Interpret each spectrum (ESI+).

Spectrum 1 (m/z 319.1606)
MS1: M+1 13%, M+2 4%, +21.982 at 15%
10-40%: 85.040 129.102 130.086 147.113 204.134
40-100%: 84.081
[M+H]+ of C12H22N4O6; a weak lead is aspartylglycyllysine, NCCCCC(NC(=O)CNC(=O)C(N)CC(=O)O)C(=O)O or something close to it. Elutes at 850 s. Collision energy 50.
Candidates for C12H22N4O6 [M+H]+, with the chance of each: aspartylglycyllysine, NCCCCC(NC(=O)CNC(=O)C(N)CC(=O)O)C(=O)O, p=64% | none of these, p=36%
Peaks: 204.134 C8H18N3O3+ | 147.113 C6H15N2O2+ | 130.086 C6H12NO2+ | 129.102 C6H13N2O+ | 85.040 C3H5N2O+ | 84.081 C5H10N+

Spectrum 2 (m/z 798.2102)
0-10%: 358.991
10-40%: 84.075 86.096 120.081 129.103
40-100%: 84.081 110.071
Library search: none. No confident formula. Low-mass fragments fit 120.081 C8H10N+, 110.071 C5H8N3+, 86.096 C5H12N+, 84.081 C5H10N+. The spectrum may be mixed. Elutes at 850 s. Collision energy 50.

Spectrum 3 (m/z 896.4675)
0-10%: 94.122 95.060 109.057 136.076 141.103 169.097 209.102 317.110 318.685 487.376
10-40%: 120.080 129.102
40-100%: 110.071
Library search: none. No confident formula. Low-mass fragments fit 169.097 C8H13N2O2+, 136.076 C8H10NO+, 129.102 C6H13N2O+, 120.080 C8H10N+, 110.071 C5H8N3+, 95.060 C5H7N2+. The spectrum may be mixed. Elutes at 851 s. Collision energy 50.

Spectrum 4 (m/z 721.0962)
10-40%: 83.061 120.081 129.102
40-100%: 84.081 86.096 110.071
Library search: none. No confident formula. Low-mass fragments fit 129.102 C6H13N2O+, 120.081 C8H10N+, 110.071 C5H8N3+, 86.096 C5H12N+, 84.081 C5H10N+. The spectrum may be mixed. Elutes at 851 s. Collision energy 50.

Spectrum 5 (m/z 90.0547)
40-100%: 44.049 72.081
Tentatively Alanine, CC(N)C(=O)O (C3H7NO2, [M+H]+). Likely class: Carboxylic acids and derivatives. Elutes at 851 s. Collision energy 50.
Candidates for C3H7NO2 [M+H]+, with the chance of each: Alanine, CC(N)C(=O)O, p=50% | Sarcosine, CNCC(=O)O, p=13% | none of these, p=37%
Peaks: 44.049 C2H6N+

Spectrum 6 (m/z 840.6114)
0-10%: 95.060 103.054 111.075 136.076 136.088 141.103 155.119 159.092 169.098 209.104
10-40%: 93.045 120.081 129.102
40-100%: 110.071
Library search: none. No confident formula. Low-mass fragments fit 136.076 C8H10NO+, 129.102 C6H13N2O+, 120.081 C8H10N+, 110.071 C5H8N3+, 103.054 C8H7+, 95.060 C5H7N2+, 93.045 C5H5N2+. The spectrum may be mixed. Elutes at 851 s. Collision energy 50.

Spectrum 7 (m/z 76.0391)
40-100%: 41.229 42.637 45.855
Ion formula probably C2H6NO2+. A better scan would help confirm this. Much of the strong signal is not assigned to this ion. Elutes at 851 s. Collision energy 50.

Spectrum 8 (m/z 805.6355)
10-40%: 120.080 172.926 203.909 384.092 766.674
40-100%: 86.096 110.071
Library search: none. No confident formula. Low-mass fragments fit 120.080 C8H10N+, 110.071 C5H8N3+, 86.096 C5H12N+. Elutes at 851 s. Collision energy 50.

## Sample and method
Source: Homo sapiens (uninfected)
Instrument: Thermo Orbitrap Exploris 240
Material: red blood cells
Time: 8 h
Treatment: vehicle (DMSO)
Health: uninfected
This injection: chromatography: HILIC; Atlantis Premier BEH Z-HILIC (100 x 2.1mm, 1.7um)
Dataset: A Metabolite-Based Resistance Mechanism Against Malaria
